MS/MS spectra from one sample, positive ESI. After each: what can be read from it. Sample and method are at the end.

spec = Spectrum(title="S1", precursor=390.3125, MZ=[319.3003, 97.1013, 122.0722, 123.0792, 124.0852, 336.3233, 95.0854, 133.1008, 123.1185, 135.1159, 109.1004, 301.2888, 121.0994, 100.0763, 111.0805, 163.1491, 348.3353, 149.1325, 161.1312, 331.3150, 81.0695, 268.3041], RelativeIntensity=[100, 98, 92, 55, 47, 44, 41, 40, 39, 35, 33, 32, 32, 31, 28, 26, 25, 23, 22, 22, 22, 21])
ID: Low-mass fragments fit 161.1312 C12H17+, 149.1325 C11H17+, 135.1159 C10H15+, 133.1008 C10H13+, 111.0805 C7H11O+, 109.1004 C8H13+, 97.1013 C7H13+, 95.0854 C7H11+, 81.0695 C6H9+. No confident formula. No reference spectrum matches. Elutes at 7.9 min.

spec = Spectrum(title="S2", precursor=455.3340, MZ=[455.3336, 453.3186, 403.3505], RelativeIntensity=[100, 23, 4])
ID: Ion formula probably C24H48NaO6+. This scan alone may not settle the call. Elutes at 8.2 min.

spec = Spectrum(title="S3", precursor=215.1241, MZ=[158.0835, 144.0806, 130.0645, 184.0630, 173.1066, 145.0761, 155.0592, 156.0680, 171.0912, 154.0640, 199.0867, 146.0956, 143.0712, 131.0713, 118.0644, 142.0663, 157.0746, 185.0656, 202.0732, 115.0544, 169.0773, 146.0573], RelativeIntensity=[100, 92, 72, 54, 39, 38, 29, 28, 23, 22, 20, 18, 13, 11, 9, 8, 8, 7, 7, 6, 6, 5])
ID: Low-mass fragments fit 146.0956 C10H12N+, 118.0644 C8H8N+. No confident formula. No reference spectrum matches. Elutes at 2.6 min.

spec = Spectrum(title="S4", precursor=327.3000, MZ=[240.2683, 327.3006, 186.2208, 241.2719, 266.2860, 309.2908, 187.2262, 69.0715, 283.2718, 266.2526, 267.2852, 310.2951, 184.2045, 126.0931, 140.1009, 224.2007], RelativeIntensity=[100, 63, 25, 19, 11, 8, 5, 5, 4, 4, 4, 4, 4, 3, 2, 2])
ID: Ranked ion formulas (unconfirmed): C19H39N2O2+ (41% of fragment height). If right, neutral C19H38N2O2, [M+H]+. Under C19H39N2O2+: fragments: 240.2683 C16H34N+, 186.2208 C12H28N+. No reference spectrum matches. Elutes at 7.6 min.

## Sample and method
Sample origin: Mus musculus
Acquired on: impact
Study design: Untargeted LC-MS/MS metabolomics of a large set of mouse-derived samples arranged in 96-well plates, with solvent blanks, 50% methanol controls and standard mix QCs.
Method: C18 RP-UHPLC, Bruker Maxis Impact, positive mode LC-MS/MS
